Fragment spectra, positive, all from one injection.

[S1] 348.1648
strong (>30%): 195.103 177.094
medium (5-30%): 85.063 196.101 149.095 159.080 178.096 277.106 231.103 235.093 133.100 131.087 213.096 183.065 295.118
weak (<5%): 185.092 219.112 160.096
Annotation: Likely formula C15H22O8 ([M+NH4]+, ion C15H26NO8+). Estimated probability 0.89. It comes off at 3.9 min.
Annotated peaks: 85.063 C5H9O+; 133.100 C10H13+; 149.095 C10H13O+ (loss of C5H13NO7); 159.080 C11H11O+ (loss of C4H15NO7); 160.096 C7H14NO3+ (loss of C8H12O5); 183.065 C9H11O4+ (loss of C6H15NO4); 195.103 C11H15O3+ (loss of C4H11NO5); 213.096 C7H17O7+ (loss of C8H9NO); 231.103 C14H15O3+ (loss of CH11NO5); 277.106 C15H17O5+ (loss of H9NO3); 295.118 C15H19O6+ (loss of 2 H2O + NH3)

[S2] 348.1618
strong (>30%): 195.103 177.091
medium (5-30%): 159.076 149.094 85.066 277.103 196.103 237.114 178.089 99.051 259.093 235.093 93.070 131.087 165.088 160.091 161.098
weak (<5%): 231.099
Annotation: Likely formula C15H22O8 ([M+NH4]+, ion C15H26NO8+). A better scan would help confirm this. Estimated probability 0.86. It comes off at 4.0 min.
Annotated peaks: 85.066 C5H9O+; 93.070 C7H9+; 161.098 C11H13O+ (loss of C4H13NO7); 177.091 C11H13O2+ (loss of C4H13NO6); 195.103 C11H15O3+ (loss of C4H11NO5); 231.099 C14H15O3+ (loss of CH11NO5); 235.093 C13H15O4+ (loss of C2H11NO4); 237.114 C13H17O4+ (loss of C2H9NO4)

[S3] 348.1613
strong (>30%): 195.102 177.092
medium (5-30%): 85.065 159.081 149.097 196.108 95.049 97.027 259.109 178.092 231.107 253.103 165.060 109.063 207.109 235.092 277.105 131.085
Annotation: Likely formula C15H22O8 ([M+NH4]+, ion C15H26NO8+). A better scan would help confirm this. Estimated probability 0.75. It comes off at 4.1 min.
Annotated peaks: 85.065 C5H9O+; 95.049 C6H7O+; 97.027 C5H5O2+; 109.063 C7H9O+; 131.085 C10H11+; 149.097 C10H13O+ (loss of C5H13NO7); 159.081 C11H11O+ (loss of C4H15NO7); 177.092 C11H13O2+ (loss of C4H13NO6); 195.102 C11H15O3+ (loss of C4H11NO5); 277.105 C15H17O5+ (loss of H9NO3)

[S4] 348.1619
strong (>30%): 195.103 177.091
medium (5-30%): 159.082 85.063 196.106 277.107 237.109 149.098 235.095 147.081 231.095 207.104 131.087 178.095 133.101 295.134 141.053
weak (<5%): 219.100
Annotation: Likely formula C15H22O8 ([M+NH4]+, ion C15H26NO8+). A better scan would help confirm this. Estimated probability 0.76. It comes off at 4.1 min.
Annotated peaks: 85.063 C5H9O+; 131.087 C10H11+; 133.101 C10H13+; 141.053 C7H9O3+; 147.081 C10H11O+; 149.098 C10H13O+ (loss of C5H13NO7); 177.091 C11H13O2+ (loss of C4H13NO6); 195.103 C11H15O3+ (loss of C4H11NO5); 219.100 C13H15O3+ (loss of C2H11NO5); 235.095 C13H15O4+ (loss of C2H11NO4); 277.107 C15H17O5+ (loss of H9NO3)

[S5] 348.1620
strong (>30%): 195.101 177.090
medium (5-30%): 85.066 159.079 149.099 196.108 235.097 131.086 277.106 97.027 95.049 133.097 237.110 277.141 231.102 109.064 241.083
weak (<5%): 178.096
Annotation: Likely formula C15H22O8 ([M+NH4]+, ion C15H26NO8+). A better scan would help confirm this. Estimated probability 0.80. It comes off at 4.2 min.
Annotated peaks: 85.066 C5H9O+; 95.049 C6H7O+; 97.027 C5H5O2+; 109.064 C7H9O+; 131.086 C10H11+; 159.079 C11H11O+ (loss of C4H15NO7); 177.090 C11H13O2+ (loss of C4H13NO6); 195.101 C11H15O3+ (loss of C4H11NO5); 231.102 C14H15O3+ (loss of CH11NO5); 235.097 C13H15O4+ (loss of C2H11NO4); 237.110 C13H17O4+ (loss of C2H9NO4); 277.106 C15H17O5+ (loss of H9NO3)

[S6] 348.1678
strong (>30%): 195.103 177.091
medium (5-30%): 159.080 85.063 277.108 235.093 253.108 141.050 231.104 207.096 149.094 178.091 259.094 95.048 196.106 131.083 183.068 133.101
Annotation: Likely formula C15H22O8 ([M+NH4]+, ion C15H26NO8+). Estimated probability 0.88. It comes off at 4.4 min.
Annotated peaks: 85.063 C5H9O+; 95.048 C6H7O+; 131.083 C10H11+; 133.101 C10H13+; 159.080 C11H11O+ (loss of C4H15NO7); 177.091 C11H13O2+ (loss of C4H13NO6); 195.103 C11H15O3+ (loss of C4H11NO5); 253.108 C13H17O5+ (loss of C2H9NO3); 259.094 C15H15O4+ (loss of H11NO4); 277.108 C15H17O5+ (loss of H9NO3)

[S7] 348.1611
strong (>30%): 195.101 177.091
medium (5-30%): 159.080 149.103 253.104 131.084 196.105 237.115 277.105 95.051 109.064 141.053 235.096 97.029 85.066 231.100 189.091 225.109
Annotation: Likely formula C15H22O8 ([M+NH4]+, ion C15H26NO8+). A better scan would help confirm this. Estimated probability 0.85. It comes off at 4.4 min.
Annotated peaks: 85.066 C5H9O+; 95.051 C6H7O+; 97.029 C5H5O2+; 109.064 C7H9O+; 131.084 C10H11+; 141.053 C7H9O3+; 159.080 C11H11O+ (loss of C4H15NO7); 177.091 C11H13O2+ (loss of C4H13NO6); 189.091 C12H13O2+ (loss of C3H13NO6); 195.101 C11H15O3+ (loss of C4H11NO5); 225.109 C12H17O4+ (loss of C3H9NO4); 231.100 C14H15O3+ (loss of CH11NO5); 235.096 C13H15O4+ (loss of C2H11NO4); 253.104 C13H17O5+ (loss of C2H9NO3); 277.105 C15H17O5+ (loss of H9NO3)

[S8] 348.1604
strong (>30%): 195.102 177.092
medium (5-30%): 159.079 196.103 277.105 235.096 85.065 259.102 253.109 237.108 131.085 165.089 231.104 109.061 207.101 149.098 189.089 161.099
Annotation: Likely formula C15H22O8 ([M+NH4]+, ion C15H26NO8+). Estimated probability 0.89. It comes off at 4.4 min.
Annotated peaks: 85.065 C5H9O+; 131.085 C10H11+; 159.079 C11H11O+ (loss of C4H15NO7); 165.089 C10H13O2+ (loss of C5H13NO6); 177.092 C11H13O2+ (loss of C4H13NO6); 189.089 C12H13O2+ (loss of C3H13NO6); 195.102 C11H15O3+ (loss of C4H11NO5); 207.101 C12H15O3+ (loss of C3H11NO5); 235.096 C13H15O4+ (loss of C2H11NO4); 253.109 C13H17O5+ (loss of C2H9NO3); 277.105 C15H17O5+ (loss of H9NO3)

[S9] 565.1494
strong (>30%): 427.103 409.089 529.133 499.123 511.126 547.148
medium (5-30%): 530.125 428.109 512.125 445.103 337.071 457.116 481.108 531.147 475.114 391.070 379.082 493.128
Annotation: [M+H]+ of C26H28O14; probably Isoschaftoside, O=c1cc(-c2ccc(O)cc2)oc2c(C3OC(CO)C(O)C(O)C3O)c(O)c(C3OCC(O)C(O)C3O)c(O)c12 or a near isomer. Likely class: Flavonoids. Estimated probability 0.89. It comes off at 4.9 min.
Structure candidates for C26H28O14 [M+H]+, most likely first: 0.26 Isoschaftoside, O=c1cc(-c2ccc(O)cc2)oc2c(C3OC(CO)C(O)C(O)C3O)c(O)c(C3OCC(O)C(O)C3O)c(O)c12; 0.25 Schaftoside, O=c1cc(-c2ccc(O)cc2)oc2c(C3OCC(O)C(O)C3O)c(O)c(C3OC(CO)C(O)C(O)C3O)c(O)c12; 0.49 something else
Annotated peaks: 337.071 C19H13O6+; 379.082 C14H19O12+ (loss of C12H10O2); 427.103 C22H19O9+ (loss of C4H10O5); 457.116 C23H21O10+ (loss of C3H8O4); 481.108 C25H21O10+ (loss of CH8O4); 493.128 C23H25O12+ (loss of C3H4O2); 499.123 C25H23O11+ (loss of CH6O3); 511.126 C26H23O11+ (loss of 3 H2O); 529.133 C26H25O12+ (loss of 2 H2O); 547.148 C26H27O13+ (loss of H2O)

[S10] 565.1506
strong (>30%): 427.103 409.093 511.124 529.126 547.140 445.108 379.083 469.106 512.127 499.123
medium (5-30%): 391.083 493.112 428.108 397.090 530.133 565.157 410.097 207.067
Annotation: Likely formula C26H28O14 ([M+H]+, ion C26H29O14+). A better scan would help confirm this. Estimated probability 0.87. It comes off at 4.9 min.
Annotated peaks: 207.067 C11H11O4+; 379.083 C14H19O12+ (loss of C12H10O2); 391.083 C15H19O12+ (loss of C11H10O2); 397.090 C21H17O8+ (loss of C5H12O6); 409.093 C15H21O13+ (loss of C11H8O); 445.108 C22H21O10+ (loss of C4H8O4); 493.112 C26H21O10+ (loss of H8O4); 499.123 C25H23O11+ (loss of CH6O3); 511.124 C26H23O11+ (loss of 3 H2O); 547.140 C26H27O13+ (loss of H2O); 565.157 C26H29O14+ (precursor)

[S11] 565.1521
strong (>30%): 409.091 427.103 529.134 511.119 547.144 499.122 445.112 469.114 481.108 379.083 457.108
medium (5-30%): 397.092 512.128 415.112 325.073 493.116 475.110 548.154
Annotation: Likely formula C26H28O14 ([M+H]+, ion C26H29O14+). A better scan would help confirm this. Estimated probability 0.90. It comes off at 5.0 min.
Annotated peaks: 379.083 C14H19O12+ (loss of C12H10O2); 397.092 C21H17O8+ (loss of C5H12O6); 427.103 C22H19O9+ (loss of C4H10O5); 445.112 C22H21O10+ (loss of C4H8O4); 457.108 C23H21O10+ (loss of C3H8O4); 469.114 C24H21O10+ (loss of C2H8O4); 475.110 C19H23O14+ (loss of C7H6); 481.108 C25H21O10+ (loss of CH8O4); 493.116 C26H21O10+ (loss of H8O4); 499.122 C25H23O11+ (loss of CH6O3); 511.119 C26H23O11+ (loss of 3 H2O); 529.134 C26H25O12+ (loss of 2 H2O); 547.144 C26H27O13+ (loss of H2O)

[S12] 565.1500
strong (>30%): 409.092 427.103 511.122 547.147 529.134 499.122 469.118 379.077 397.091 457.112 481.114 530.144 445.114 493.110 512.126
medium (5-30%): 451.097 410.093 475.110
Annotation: Composition C26H29O14+; not identified further. Likely class: Flavonoids. Estimated probability 1.00. It comes off at 5.0 min.
Annotated peaks: 397.091 C21H17O8+ (loss of C5H12O6); 445.114 C22H21O10+ (loss of C4H8O4); 451.097 C24H19O9+ (loss of C2H10O5); 457.112 C23H21O10+ (loss of C3H8O4); 469.118 C24H21O10+ (loss of C2H8O4); 475.110 C19H23O14+ (loss of C7H6); 481.114 C25H21O10+ (loss of CH8O4); 493.110 C26H21O10+ (loss of H8O4); 499.122 C25H23O11+ (loss of CH6O3); 511.122 C26H23O11+ (loss of 3 H2O); 529.134 C26H25O12+ (loss of 2 H2O); 547.147 C26H27O13+ (loss of H2O)

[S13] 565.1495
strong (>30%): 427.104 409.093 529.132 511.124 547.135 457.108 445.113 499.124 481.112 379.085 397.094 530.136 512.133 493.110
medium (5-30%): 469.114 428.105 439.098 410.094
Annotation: Likely formula C26H28O14 ([M+H]+, ion C26H29O14+). A better scan would help confirm this. Estimated probability 0.89. It comes off at 5.0 min.
Annotated peaks: 379.085 C14H19O12+ (loss of C12H10O2); 409.093 C15H21O13+ (loss of C11H8O); 439.098 C23H19O9+ (loss of C3H10O5); 445.113 C22H21O10+ (loss of C4H8O4); 457.108 C23H21O10+ (loss of C3H8O4); 469.114 C24H21O10+ (loss of C2H8O4); 481.112 C25H21O10+ (loss of CH8O4); 493.110 C26H21O10+ (loss of H8O4); 499.124 C25H23O11+ (loss of CH6O3); 511.124 C26H23O11+ (loss of 3 H2O); 529.132 C26H25O12+ (loss of 2 H2O)

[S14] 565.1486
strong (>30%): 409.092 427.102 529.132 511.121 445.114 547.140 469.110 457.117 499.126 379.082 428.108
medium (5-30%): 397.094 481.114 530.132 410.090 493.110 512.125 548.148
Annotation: Likely formula C26H28O14 ([M+H]+, ion C26H29O14+). A better scan would help confirm this. Estimated probability 0.87. It comes off at 5.0 min.
Annotated peaks: 427.102 C22H19O9+ (loss of C4H10O5); 445.114 C22H21O10+ (loss of C4H8O4); 457.117 C23H21O10+ (loss of C3H8O4); 469.110 C24H21O10+ (loss of C2H8O4); 481.114 C25H21O10+ (loss of CH8O4); 493.110 C26H21O10+ (loss of H8O4); 499.126 C25H23O11+ (loss of CH6O3); 511.121 C26H23O11+ (loss of 3 H2O); 529.132 C26H25O12+ (loss of 2 H2O); 547.140 C26H27O13+ (loss of H2O)

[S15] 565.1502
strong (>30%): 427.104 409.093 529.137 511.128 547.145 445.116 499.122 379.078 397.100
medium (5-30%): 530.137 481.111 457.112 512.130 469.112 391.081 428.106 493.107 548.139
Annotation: Likely formula C26H28O14 ([M+H]+, ion C26H29O14+). A better scan would help confirm this. Estimated probability 0.88. It comes off at 5.0 min.
Annotated peaks: 397.100 C14H21O13+ (loss of C12H8O); 409.093 C15H21O13+ (loss of C11H8O); 445.116 C22H21O10+ (loss of C4H8O4); 457.112 C23H21O10+ (loss of C3H8O4); 469.112 C24H21O10+ (loss of C2H8O4); 481.111 C25H21O10+ (loss of CH8O4); 493.107 C26H21O10+ (loss of H8O4); 499.122 C25H23O11+ (loss of CH6O3); 511.128 C26H23O11+ (loss of 3 H2O); 529.137 C26H25O12+ (loss of 2 H2O); 547.145 C26H27O13+ (loss of H2O)

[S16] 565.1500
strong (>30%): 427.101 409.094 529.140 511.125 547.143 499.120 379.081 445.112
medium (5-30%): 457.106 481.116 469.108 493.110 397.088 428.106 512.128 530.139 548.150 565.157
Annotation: Likely formula C26H28O14 ([M+H]+, ion C26H29O14+). A better scan would help confirm this. Estimated probability 0.86. It comes off at 5.0 min.
Annotated peaks: 397.088 C21H17O8+ (loss of C5H12O6); 409.094 C15H21O13+ (loss of C11H8O); 427.101 C22H19O9+ (loss of C4H10O5); 445.112 C22H21O10+ (loss of C4H8O4); 469.108 C24H21O10+ (loss of C2H8O4); 481.116 C25H21O10+ (loss of CH8O4); 493.110 C26H21O10+ (loss of H8O4); 499.120 C25H23O11+ (loss of CH6O3); 511.125 C26H23O11+ (loss of 3 H2O); 547.143 C26H27O13+ (loss of H2O); 565.157 C26H29O14+ (precursor)

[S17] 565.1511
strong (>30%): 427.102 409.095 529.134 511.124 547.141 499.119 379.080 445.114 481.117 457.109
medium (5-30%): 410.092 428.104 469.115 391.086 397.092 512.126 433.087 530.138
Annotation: Likely formula C26H28O14 ([M+H]+, ion C26H29O14+). A better scan would help confirm this. Estimated probability 0.89. It comes off at 5.0 min.
Annotated peaks: 391.086 C15H19O12+ (loss of C11H10O2); 397.092 C21H17O8+ (loss of C5H12O6); 409.095 C15H21O13+ (loss of C11H8O); 427.102 C22H19O9+ (loss of C4H10O5); 433.087 C24H17O8+ (loss of C2H12O6); 445.114 C22H21O10+ (loss of C4H8O4); 457.109 C23H21O10+ (loss of C3H8O4); 469.115 C24H21O10+ (loss of C2H8O4); 481.117 C25H21O10+ (loss of CH8O4); 499.119 C25H23O11+ (loss of CH6O3); 511.124 C26H23O11+ (loss of 3 H2O); 529.134 C26H25O12+ (loss of 2 H2O); 547.141 C26H27O13+ (loss of H2O)

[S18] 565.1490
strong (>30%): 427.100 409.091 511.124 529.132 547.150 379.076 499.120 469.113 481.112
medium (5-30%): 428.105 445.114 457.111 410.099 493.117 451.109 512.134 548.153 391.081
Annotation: Likely formula C26H28O14 ([M+H]+, ion C26H29O14+). A better scan would help confirm this. Estimated probability 0.89. It comes off at 5.0 min.
Annotated peaks: 427.100 C22H19O9+ (loss of C4H10O5); 445.114 C22H21O10+ (loss of C4H8O4); 451.109 C17H23O14+ (loss of C9H6); 457.111 C23H21O10+ (loss of C3H8O4); 469.113 C24H21O10+ (loss of C2H8O4); 481.112 C25H21O10+ (loss of CH8O4); 493.117 C26H21O10+ (loss of H8O4); 499.120 C25H23O11+ (loss of CH6O3); 511.124 C26H23O11+ (loss of 3 H2O); 529.132 C26H25O12+ (loss of 2 H2O); 547.150 C26H27O13+ (loss of H2O)

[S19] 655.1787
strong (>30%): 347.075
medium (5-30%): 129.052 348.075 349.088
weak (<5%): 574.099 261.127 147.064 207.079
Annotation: Composition C29H35O17+; not identified further. A better scan would help confirm this. Estimated probability 0.95. It comes off at 6.5 min.
Annotated peaks: 147.064 C6H11O4+; 261.127 C19H17O+; 347.075 C17H15O8+

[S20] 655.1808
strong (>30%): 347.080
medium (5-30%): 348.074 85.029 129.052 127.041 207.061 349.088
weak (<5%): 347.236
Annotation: Composition C29H35O17+; not identified further. Likely class: Flavonoids. A better scan would help confirm this. Estimated probability 0.94. It comes off at 6.5 min.
Annotated peaks: 85.029 C4H5O2+; 347.080 C10H19O13+

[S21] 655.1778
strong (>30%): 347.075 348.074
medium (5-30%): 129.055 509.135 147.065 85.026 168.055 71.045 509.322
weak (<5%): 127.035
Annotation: Composition C29H35O17+; not identified further. Likely class: Flavonoids. A better scan would help confirm this. Estimated probability 0.90. It comes off at 6.5 min.
Annotated peaks: 129.055 C6H9O3+; 147.065 C6H11O4+; 347.075 C17H15O8+

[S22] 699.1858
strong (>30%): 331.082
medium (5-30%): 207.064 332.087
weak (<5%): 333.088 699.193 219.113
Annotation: [M+H]+ of C34H34O16; a weak lead is tricin 7-O-[sinapoyl]-glucoside, COc1cc(C=CC(=O)OCC2OC(Oc3cc(O)c4c(=O)cc(-c5cc(OC)c(O)c(OC)c5)oc4c3)C(O)C(O)C2O)cc(OC)c1O or something close to it. Likely class: Flavonoids. A better scan would help confirm this. Estimated probability 0.56. It comes off at 8.0 min.
Structure candidates for C34H34O16 [M+H]+, most likely first: 0.56 tricin 7-O-[sinapoyl]-glucoside, COc1cc(C=CC(=O)OCC2OC(Oc3cc(O)c4c(=O)cc(-c5cc(OC)c(O)c(OC)c5)oc4c3)C(O)C(O)C2O)cc(OC)c1O; 0.44 something else
Annotated peaks: 207.064 C11H11O4+; 331.082 C17H15O7+; 699.193 C34H35O16+ (precursor)

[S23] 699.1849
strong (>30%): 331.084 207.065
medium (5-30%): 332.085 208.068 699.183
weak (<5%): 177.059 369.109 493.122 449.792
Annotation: [M+H]+ of C34H34O16; a weak lead is tricin 7-O-[sinapoyl]-glucoside, COc1cc(C=CC(=O)OCC2OC(Oc3cc(O)c4c(=O)cc(-c5cc(OC)c(O)c(OC)c5)oc4c3)C(O)C(O)C2O)cc(OC)c1O or something close to it. Likely class: Flavonoids. Estimated probability 0.52. It comes off at 8.0 min.
Structure candidates for C34H34O16 [M+H]+, most likely first: 0.36 tricin 7-O-[sinapoyl]-glucoside, COc1cc(C=CC(=O)OCC2OC(Oc3cc(O)c4c(=O)cc(-c5cc(OC)c(O)c(OC)c5)oc4c3)C(O)C(O)C2O)cc(OC)c1O; 0.64 something else
Annotated peaks: 207.065 C11H11O4+; 369.109 C24H17O4+

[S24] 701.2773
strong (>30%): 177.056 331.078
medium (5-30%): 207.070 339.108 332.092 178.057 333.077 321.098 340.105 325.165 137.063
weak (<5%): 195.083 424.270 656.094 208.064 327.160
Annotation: Likely formula C36H44O14 ([M+H]+, ion C36H45O14+). Likely class: Lignan glycosides. A better scan would help confirm this. Estimated probability 0.92. It comes off at 8.1 min.
Structure candidates for C36H44O14 [M+H]+, most likely first: 0.13 COc1ccc(C=CC(=O)OCC2OC(Oc3ccc(CC(CO)C(CO)Cc4ccc(O)c(OC)c4)cc3OC)C(O)C(O)C2O)cc1O (in silico); 0.08 COc1cc(C=CC(=O)OCC2OC(Oc3ccc(CC(CO)C(CO)Cc4ccc(O)c(OC)c4)cc3OC)C(O)C(O)C2O)ccc1O; 0.79 something else
Annotated peaks: 177.056 C10H9O3+; 321.098 C16H17O7+; 325.165 C17H25O6+; 327.160 C20H23O4+; 333.077 C20H13O5+; 339.108 C16H19O8+

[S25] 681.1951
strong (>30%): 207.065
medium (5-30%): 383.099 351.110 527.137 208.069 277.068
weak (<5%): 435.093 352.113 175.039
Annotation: Best ion formula, uncertain: C31H37O17+. Estimated probability 0.81. It comes off at 8.2 min.
Annotated peaks: 175.039 C10H7O3+; 207.065 C11H11O4+; 277.068 C14H13O6+; 527.137 C23H27O14+ (loss of C8H10O3)

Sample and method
Species: Eremophila rhegos
MS platform: micrOTOF-Q II
Sample: material: leaf extract; phylogenetic clade: h10; setting: eremean
Project: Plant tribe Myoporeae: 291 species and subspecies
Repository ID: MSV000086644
